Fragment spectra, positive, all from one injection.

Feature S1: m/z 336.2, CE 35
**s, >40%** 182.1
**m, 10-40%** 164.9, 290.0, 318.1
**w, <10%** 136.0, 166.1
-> Best ion formula, uncertain: C19H30NO4+. This spectrum alone may not be enough to confirm it. Eluted at 4440 s.

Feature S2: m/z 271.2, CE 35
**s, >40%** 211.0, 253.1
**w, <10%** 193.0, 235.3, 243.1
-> Best ion formula, uncertain: C16H31O3+. This spectrum alone may not be enough to confirm it. Eluted at 4452 s.

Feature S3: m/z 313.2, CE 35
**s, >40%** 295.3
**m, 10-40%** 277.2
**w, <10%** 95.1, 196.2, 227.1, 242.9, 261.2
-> Best ion formula, uncertain: C18H33O4+. This spectrum alone may not be enough to confirm it. Eluted at 4459 s.

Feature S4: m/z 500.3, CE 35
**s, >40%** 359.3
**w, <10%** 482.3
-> Best ion formula, uncertain: C25H43NO7P+. This spectrum alone may not be enough to confirm it. Eluted at 4462 s.

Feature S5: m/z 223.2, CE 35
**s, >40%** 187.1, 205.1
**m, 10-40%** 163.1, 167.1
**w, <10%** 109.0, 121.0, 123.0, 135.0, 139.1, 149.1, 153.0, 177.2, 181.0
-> Best ion formula, uncertain: C14H23O2+. This spectrum alone may not be enough to confirm it. Eluted at 4481 s.

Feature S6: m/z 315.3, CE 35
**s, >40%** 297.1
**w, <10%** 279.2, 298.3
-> Best ion formula, uncertain: C18H35O4+. This spectrum alone may not be enough to confirm it. Eluted at 4514 s.

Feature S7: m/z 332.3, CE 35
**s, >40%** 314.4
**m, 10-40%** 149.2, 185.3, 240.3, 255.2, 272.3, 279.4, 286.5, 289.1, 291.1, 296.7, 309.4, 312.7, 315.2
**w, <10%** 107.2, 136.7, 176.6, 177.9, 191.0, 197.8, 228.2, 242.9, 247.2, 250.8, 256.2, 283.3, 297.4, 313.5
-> Best ion formula, uncertain: C18H38NO4+. This spectrum alone may not be enough to confirm it. Eluted at 4519 s.

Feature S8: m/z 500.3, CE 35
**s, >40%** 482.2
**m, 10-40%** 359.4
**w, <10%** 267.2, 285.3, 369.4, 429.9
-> Best ion formula, uncertain: C25H43NO7P+. This spectrum alone may not be enough to confirm it. Eluted at 4520 s.

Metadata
Listed for the study as a whole: food metagenome, blank sample
Mass spectrometer: LTQ-FT (Thermo Fisher Scientific)
Run details: food: Cheese (Parmesan); organism: food metagenome
Project: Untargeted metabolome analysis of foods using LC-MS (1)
